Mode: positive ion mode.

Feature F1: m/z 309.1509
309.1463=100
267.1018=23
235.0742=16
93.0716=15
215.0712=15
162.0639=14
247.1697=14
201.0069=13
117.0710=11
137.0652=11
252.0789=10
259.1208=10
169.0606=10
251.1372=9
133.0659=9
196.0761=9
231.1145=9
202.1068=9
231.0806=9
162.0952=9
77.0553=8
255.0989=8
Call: Tentative composition C20H21O3+. A better scan would help confirm this. RT = 293 s

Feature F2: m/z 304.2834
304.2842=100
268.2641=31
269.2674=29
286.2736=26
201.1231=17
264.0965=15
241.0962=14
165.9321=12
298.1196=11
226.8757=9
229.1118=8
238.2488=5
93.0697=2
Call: Tentative composition C17H38NO3+. RT = 303 s

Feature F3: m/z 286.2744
268.2634=100 <C17H34NO+ loss of H2O>
269.2680=17
286.2771=16 <C17H36NO2+ (precursor)>
250.2548=9
238.2495=8
197.1918=6
84.0803=4
95.0871=4
251.2386=3
268.3286=3
157.0313=3
239.2702=2
269.2083=2
Call: Likely formula C17H35NO2 ([M+H]+, ion C17H36NO2+). A better scan would help confirm this. Estimated probability 0.89. RT = 314 s

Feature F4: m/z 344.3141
308.2944=100 <C20H38NO+ loss of 2 H2O>
344.3158=30 <C20H42NO3+ (precursor)>
326.3043=28 <C20H40NO2+ loss of H2O>
309.2929=18
278.2918=9
279.2875=8
306.2780=7
327.3082=6
242.2488=6 <C15H32NO+>
288.2631=5
222.1306=5
241.2415=5
276.2664=5 <C19H34N+ loss of CH8O3>
315.0887=5
172.9394=5
317.1671=4
244.1580=4
100.0764=4 <C5H10NO+>
97.1046=4
307.2173=4
325.2531=4
190.9634=4
Call: Likely formula C20H41NO3 ([M+H]+, ion C20H42NO3+). A better scan would help confirm this. Estimated probability 0.82. RT = 326 s

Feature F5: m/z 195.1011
167.0710=100 <C9H11O3+ loss of C2H4>
195.1007=34 <C11H15O3+ (precursor)>
89.0583=17
95.0486=16 <C6H7O+ from *c1ccc(O)cc1>
150.1294=14
137.0995=9
170.9159=4
Call: Likely Deoxyarbutin, Oc1ccc(OC2CCCCO2)cc1 (C11H14O3, [M+H]+). Estimated probability 0.71. RT = 315 s.
Chance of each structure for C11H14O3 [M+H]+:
  Deoxyarbutin, Oc1ccc(OC2CCCCO2)cc1: 0.71
  other: 0.29

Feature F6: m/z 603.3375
415.2354=100 <C21H35O8+>
227.1293=52 <C12H19O4+>
397.2237=37 <C21H33O7+>
585.3290=35 <C30H49O11+ loss of H2O>
567.3162=27 <C30H47O10+ loss of 2 H2O>
416.2406=22
586.3259=22
228.1392=17
398.2243=13
568.3246=12 <C30H48O10+•>
245.1384=11 <C12H21O5+>
125.1020=10
267.1674=10
310.0095=9
189.1081=8
443.1652=8
586.3762=8
587.3397=8
171.1078=7
409.1890=7
322.9583=6
569.3233=6
Call: Tentative composition C30H51O12+. RT = 320 s

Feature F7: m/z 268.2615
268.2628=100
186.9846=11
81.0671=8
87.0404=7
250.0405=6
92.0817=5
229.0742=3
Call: Tentative composition C17H34NO+. A better scan would help confirm this. RT = 314 s

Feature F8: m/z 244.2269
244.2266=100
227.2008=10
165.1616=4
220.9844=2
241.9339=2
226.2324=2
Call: Composition C14H30NO2+; not identified further. RT = 323 s

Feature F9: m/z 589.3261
227.1286=100 <C12H19O4+>
401.2144=57 <C20H33O8+>
189.1113=52 <C9H17O4+>
415.2297=43 <C21H35O8+>
213.1125=42 <C11H17O4+>
397.2296=41
572.3147=37 <C29H48O11+•>
571.3167=31
157.0829=31
553.2900=28
402.2263=25 <C20H34O8+•>
573.3262=23
225.0937=18
231.1201=18
171.0956=17
267.2197=16
228.1270=16
111.0807=15 <C7H11O+>
143.1072=15 <C8H15O2+>
535.2899=15 <C29H43O9+ loss of 3 H2O>
251.1199=14
272.2018=14
Call: Tentative composition C29H49O12+. RT = 309 s

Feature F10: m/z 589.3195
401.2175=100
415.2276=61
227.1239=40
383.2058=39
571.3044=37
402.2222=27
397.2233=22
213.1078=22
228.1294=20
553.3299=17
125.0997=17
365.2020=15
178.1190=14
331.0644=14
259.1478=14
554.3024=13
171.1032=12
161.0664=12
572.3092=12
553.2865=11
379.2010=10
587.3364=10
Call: Composition C29H49O12+; not identified further. A better scan would help confirm this. RT = 308 s

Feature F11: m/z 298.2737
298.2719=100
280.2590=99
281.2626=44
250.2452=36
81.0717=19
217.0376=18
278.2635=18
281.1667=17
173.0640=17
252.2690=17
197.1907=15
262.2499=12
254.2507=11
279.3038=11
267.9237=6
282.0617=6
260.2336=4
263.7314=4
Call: Composition C18H36NO2+; not identified further. RT = 295 s

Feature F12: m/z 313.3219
268.2637=100 <C17H34NO+ loss of C2H7N>
313.3210=97 <C19H41N2O+ (precursor)>
269.2659=14
248.9982=2
185.0158=2
270.9831=2
Call: [M+H]+ of C19H40N2O; probably N-[3-(dimethylamino)propyl]tetradecanamide, CCCCCCCCCCCCCC(=O)NCCCN(C)C or a near isomer. Likely class: Fatty Acyls. Estimated probability 0.81. RT = 318 s.
Chance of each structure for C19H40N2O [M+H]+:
  N-[3-(dimethylamino)propyl]tetradecanamide, CCCCCCCCCCCCCC(=O)NCCCN(C)C: 0.81
  other: 0.19

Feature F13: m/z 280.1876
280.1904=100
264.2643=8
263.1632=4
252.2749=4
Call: Tentative composition C14H27NNaO3+. A better scan would help confirm this. RT = 329 s

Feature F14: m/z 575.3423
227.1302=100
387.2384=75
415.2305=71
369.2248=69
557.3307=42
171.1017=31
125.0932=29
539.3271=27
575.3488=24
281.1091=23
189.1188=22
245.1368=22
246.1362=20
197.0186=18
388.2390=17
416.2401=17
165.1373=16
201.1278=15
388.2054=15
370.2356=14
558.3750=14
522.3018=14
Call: Composition C29H51O11+; not identified further. A better scan would help confirm this. RT = 315 s

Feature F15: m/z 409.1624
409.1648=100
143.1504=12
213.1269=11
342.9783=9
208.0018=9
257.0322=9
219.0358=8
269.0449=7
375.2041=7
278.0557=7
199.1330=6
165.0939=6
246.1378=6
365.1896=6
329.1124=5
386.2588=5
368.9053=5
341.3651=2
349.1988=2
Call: Tentative composition C22H26NaO6+. A better scan would help confirm this. RT = 305 s

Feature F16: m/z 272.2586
254.2480=100 <C16H32NO+ loss of H2O>
255.2480=20
272.2627=14
224.2417=9
236.2349=8
183.1737=6 <C12H23O+ loss of C4H11NO>
137.0652=4
109.0990=3
241.1100=3
207.0135=3
253.1519=3
255.1509=3
255.1971=3
Call: Likely formula C16H33NO2 ([M+H]+, ion C16H34NO2+). A better scan would help confirm this. Estimated probability 0.92. RT = 299 s

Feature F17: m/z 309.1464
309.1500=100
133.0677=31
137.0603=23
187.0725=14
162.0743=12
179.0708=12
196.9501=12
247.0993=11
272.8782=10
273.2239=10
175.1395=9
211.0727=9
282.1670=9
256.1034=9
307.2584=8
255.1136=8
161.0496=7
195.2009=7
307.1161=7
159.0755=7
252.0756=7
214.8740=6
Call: Tentative composition C20H21O3+. A better scan would help confirm this. RT = 293 s

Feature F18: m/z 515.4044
258.2076=100 <C14H28NO3+>
259.2125=20
76.0410=13
183.1745=12 <C12H23O+>
315.1647=7
223.1394=6
88.0490=6
354.1016=5
392.9766=5
260.2165=4
388.1352=4
369.1844=4
280.2003=4
394.2270=4
480.2532=4
257.1338=4
300.2852=4
513.3572=4
185.1796=4
314.1647=4
456.1008=3
313.1223=3
Call: Tentatively N-Lauroylglycine, CCCCCCCCCCCC(=O)NCC(=O)O or a related isomer (C14H27NO3, [2M+H]+). Another ion of the same compound would help confirm this. Estimated probability 0.57. RT = 329 s

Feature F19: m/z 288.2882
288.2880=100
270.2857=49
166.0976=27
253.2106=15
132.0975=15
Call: Composition C17H38NO2+; not identified further. A better scan would help confirm this. RT = 322 s

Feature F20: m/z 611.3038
611.3018=100 <C29H48NaO12+ (precursor)>
423.2033=23 <C22H31O8+>
437.2110=16 <C21H34NaO8+>
227.1202=14
555.3115=11
501.2658=10
235.1401=9
247.9364=8
211.0853=8
438.2104=8
557.2595=7
354.1489=7
537.0711=6
564.0472=6
343.0295=6 <C11H12NaO11+>
406.8887=5
557.3967=5
443.1815=5
323.1409=4
401.2153=3
Call: Tentative composition C29H48NaO12+. RT = 309 s

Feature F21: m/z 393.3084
393.3095=100 <C21H42N2NaO3+ (precursor)>
126.0554=27 <C6H8NO2+>
335.2998=26
268.2630=14 <C17H34NO+>
291.2518=9
290.2463=8
358.1957=5
159.1184=5
237.1184=4
358.2235=4
369.0874=4
372.1457=3
351.3060=2
371.3204=2
353.1473=1
Call: Tentative composition C21H42N2NaO3+. Another ion of the same compound would help confirm this. Estimated probability 0.87. RT = 318 s

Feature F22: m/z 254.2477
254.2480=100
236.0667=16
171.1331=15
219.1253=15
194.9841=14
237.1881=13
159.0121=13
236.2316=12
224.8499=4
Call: Composition C16H32NO+; not identified further. A better scan would help confirm this. RT = 298 s

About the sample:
Source: Homo sapiens
MS platform: maXis
Preparation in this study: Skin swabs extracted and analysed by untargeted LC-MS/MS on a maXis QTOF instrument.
Material: skin swab
Clinical group: psoriasis
Project: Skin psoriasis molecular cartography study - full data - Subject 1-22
Keywords: Skin, Psoriasis
